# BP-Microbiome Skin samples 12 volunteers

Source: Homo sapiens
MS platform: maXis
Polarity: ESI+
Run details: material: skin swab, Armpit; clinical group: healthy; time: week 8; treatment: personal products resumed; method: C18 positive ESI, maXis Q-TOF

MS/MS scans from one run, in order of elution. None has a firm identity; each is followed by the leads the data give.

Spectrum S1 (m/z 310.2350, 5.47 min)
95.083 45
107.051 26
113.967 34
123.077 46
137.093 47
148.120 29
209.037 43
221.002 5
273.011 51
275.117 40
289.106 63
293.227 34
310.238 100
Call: Ion formula C16H33NNaO3+; adduct and structure open. Another ion of the same compound would help confirm this. Much of the strong signal is not assigned to this ion.

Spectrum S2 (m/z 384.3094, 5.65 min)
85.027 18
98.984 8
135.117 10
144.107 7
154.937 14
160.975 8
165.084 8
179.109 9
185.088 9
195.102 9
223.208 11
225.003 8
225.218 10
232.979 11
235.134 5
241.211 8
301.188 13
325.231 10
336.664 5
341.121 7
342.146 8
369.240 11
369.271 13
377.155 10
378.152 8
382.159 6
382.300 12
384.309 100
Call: Ion formula probably C22H42NO4+. A better scan would help confirm this.

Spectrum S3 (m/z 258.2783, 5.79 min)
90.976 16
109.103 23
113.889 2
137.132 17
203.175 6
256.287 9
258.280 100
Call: Ion formula probably C16H36NO+. A better scan would help confirm this.

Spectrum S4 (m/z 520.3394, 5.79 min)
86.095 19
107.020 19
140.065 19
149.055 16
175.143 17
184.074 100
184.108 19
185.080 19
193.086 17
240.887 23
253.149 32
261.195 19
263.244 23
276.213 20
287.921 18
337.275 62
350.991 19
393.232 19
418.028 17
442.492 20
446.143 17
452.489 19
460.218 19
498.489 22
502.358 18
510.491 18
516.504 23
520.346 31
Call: Ion formula probably C26H51NO7P+. Much of the strong signal is not assigned to this ion.

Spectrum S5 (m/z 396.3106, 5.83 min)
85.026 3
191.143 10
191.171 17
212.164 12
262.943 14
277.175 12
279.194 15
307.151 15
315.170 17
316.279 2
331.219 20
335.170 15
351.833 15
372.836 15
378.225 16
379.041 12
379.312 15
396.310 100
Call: Ion formula probably C23H42NO4+. A better scan would help confirm this. Much of the strong signal is not assigned to this ion.

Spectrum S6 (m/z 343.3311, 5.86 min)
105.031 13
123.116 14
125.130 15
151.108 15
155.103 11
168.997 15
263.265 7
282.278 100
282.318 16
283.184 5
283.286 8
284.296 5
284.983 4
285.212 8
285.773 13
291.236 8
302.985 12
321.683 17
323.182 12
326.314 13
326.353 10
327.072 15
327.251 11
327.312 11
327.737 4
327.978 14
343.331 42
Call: Ion formula probably C20H43N2O2+. A better scan would help confirm this. Much of the strong signal is not assigned to this ion.

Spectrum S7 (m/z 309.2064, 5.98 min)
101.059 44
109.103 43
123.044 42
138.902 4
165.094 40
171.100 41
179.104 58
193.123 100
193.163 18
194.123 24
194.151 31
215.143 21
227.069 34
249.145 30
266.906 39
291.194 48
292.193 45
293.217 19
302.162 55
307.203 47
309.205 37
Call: Ion formula probably C18H29O4+. A better scan would help confirm this. Much of the strong signal is not assigned to this ion.

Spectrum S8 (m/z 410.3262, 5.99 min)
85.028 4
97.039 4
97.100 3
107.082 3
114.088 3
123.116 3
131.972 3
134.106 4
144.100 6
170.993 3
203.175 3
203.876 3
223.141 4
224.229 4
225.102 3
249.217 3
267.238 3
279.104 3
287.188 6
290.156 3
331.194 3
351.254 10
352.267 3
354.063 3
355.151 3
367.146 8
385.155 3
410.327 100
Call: Ion formula probably C24H44NO4+. A better scan would help confirm this.

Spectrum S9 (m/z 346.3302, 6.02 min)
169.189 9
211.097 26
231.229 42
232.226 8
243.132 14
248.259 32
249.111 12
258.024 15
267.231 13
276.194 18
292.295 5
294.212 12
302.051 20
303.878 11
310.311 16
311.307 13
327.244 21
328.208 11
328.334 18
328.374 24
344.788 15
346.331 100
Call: Ion formula C20H44NO3+; adduct and structure open. A better scan would help confirm this. Much of the strong signal is not assigned to this ion.

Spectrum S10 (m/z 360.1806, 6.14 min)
105.033 34 C7H5O+
163.075 100 C10H11O2+
164.080 19
Call: Ion formula C20H26NO5+; adduct and structure open. A better scan would help confirm this. Confidence 0.91.

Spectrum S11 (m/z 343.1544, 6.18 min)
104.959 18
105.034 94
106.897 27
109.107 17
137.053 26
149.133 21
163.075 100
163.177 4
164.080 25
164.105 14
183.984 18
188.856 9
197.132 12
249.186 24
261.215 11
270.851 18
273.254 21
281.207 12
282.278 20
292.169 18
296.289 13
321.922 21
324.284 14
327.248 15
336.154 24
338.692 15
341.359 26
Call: [M+H]+ of C20H22O5; a weak lead is Di(propylene glycol) dibenzoate, CC(COCC(C)OC(=O)c1ccccc1)OC(=O)c1ccccc1 or something close to it. Much of the strong signal is not assigned to this ion.

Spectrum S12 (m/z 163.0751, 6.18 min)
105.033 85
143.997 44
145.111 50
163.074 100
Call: Likely formula C10H10O2 ([M+H]+, ion C10H11O2+).

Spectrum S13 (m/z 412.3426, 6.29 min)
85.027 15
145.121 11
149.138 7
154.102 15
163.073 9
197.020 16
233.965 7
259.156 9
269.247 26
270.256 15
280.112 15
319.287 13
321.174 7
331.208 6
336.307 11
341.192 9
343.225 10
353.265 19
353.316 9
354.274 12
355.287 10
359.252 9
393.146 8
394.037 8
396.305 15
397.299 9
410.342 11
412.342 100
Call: Ion formula probably C24H46NO4+.

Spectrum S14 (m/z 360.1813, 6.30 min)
105.033 29 C7H5O+
163.076 100 C10H11O2+
164.078 11
Call: [M+NH4]+ of C20H22O5; best candidate, uncertain: Di(propylene glycol) dibenzoate, CC(COCC(C)OC(=O)c1ccccc1)OC(=O)c1ccccc1. Confidence 0.63.
Chance of each structure for C20H22O5 [M+NH4]+: Di(propylene glycol) dibenzoate, CC(COCC(C)OC(=O)c1ccccc1)OC(=O)c1ccccc1, p=0.63 | 2-(2-benzoyloxypropoxy)propyl benzoate, CC(COC(=O)c1ccccc1)OCC(C)OC(=O)c1ccccc1, p=0.14 | 2-(1-benzoyloxypropan-2-yloxy)propyl benzoate, CC(COC(=O)c1ccccc1)OC(C)COC(=O)c1ccccc1, p=0.06 | 3-(3-benzoyloxypropoxy)propyl benzoate, O=C(OCCCOCCCOC(=O)c1ccccc1)c1ccccc1, p=0.04 | something else, p=0.13

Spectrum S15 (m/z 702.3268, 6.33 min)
105.034 4 C7H5O+
163.076 100 C10H11O2+
164.079 9
343.156 29 C20H23O5+
344.156 9
360.179 5 C20H26NO5+
365.137 12 C22H21O5+
Call: Likely formula C20H22O5 ([2M+NH4]+, ion C40H48NO10+). Another ion of the same compound would help confirm this. Confidence 0.83.

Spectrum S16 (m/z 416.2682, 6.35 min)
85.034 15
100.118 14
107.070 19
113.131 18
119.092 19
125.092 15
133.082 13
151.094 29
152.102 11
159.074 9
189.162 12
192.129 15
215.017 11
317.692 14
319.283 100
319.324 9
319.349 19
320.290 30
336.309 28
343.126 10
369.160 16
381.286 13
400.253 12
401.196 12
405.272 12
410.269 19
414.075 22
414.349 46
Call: Ion formula C18H42NO7S+; adduct and structure open. A better scan would help confirm this. Much of the strong signal is not assigned to this ion.

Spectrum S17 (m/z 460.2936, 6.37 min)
85.102 5 C6H13+
89.060 6 C4H9O2+
107.072 6 C4H11O3+
113.130 4
117.091 4 C6H13O2+
118.086 5
127.150 6
133.085 16 C6H13O3+
134.091 5
164.954 5
177.113 10 C8H17O4+
186.924 5
195.122 12
196.124 9
213.208 4
273.175 4
328.039 4
335.138 5
363.310 100 C20H43O5+ (loss of H3NO3S)
364.314 33
364.382 4
365.326 7
380.336 15
381.335 8
387.111 4
421.188 4
Call: [M+NH4]+ of C20H42O8S; a weak lead is CCCCCCCCCCCCOCCOCCOCCOCCOS(=O)(=O)O or something close to it. Likely class: Organic sulfuric acids and derivatives. Confidence 0.58.
Chance of each structure for C20H42O8S [M+NH4]+: CCCCCCCCCCCCOCCOCCOCCOCCOS(=O)(=O)O, p=0.58 | something else, p=0.42

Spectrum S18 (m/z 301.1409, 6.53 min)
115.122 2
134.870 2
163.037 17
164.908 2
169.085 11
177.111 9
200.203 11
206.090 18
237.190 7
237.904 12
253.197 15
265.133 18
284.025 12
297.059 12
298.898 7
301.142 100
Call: Ion formula probably C16H22NaO4+. A better scan would help confirm this.

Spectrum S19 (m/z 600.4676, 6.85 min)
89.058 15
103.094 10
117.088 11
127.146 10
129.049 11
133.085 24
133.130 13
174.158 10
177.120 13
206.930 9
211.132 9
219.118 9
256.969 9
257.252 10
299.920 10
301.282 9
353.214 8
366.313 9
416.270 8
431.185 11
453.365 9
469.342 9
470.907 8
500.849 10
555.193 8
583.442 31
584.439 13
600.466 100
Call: Ion formula C30H66NO10+; adduct and structure open. A better scan would help confirm this.
